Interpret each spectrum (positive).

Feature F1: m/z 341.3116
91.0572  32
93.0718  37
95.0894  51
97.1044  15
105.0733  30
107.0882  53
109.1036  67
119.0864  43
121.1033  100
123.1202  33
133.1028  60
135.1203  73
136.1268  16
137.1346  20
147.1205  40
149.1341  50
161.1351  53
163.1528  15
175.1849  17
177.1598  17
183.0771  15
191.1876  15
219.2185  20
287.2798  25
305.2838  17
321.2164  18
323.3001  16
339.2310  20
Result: Mass differences fit H2O to 323.3001, 3 H2O to 287.2798. Fragments with one fitting formula: 119.0864 C9H11+. No confident formula. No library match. Eluted at 636 s.

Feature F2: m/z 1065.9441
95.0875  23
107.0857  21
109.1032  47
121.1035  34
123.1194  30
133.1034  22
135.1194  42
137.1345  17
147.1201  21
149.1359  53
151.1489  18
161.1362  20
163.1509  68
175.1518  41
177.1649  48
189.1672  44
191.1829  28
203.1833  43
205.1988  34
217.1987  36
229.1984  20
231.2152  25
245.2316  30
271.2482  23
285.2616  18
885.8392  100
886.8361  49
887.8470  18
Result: Fragments with one fitting formula: 151.1489 C11H19+, 107.0857 C8H11+. No confident formula. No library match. Eluted at 632 s.

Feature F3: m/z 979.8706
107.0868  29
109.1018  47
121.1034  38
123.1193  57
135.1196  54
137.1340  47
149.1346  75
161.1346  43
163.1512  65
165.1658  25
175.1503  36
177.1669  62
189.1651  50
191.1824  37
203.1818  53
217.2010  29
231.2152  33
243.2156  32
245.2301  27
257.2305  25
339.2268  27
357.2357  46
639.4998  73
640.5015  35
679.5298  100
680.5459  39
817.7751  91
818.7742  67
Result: Best ion formula, uncertain: C64H115O6+. Much of the strong signal is not assigned to this ion. Eluted at 636 s.

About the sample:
Listed for the study as a whole: Homo sapiens, Rattus norvegicus
Mass spectrometer: maXis
Preparation in this study: Stool extracts, C18 reversed-phase UHPLC, Bruker maXis Impact QTOF, positive polarity LC-MS/MS.
Method: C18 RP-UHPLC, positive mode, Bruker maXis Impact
Material: stool
Study: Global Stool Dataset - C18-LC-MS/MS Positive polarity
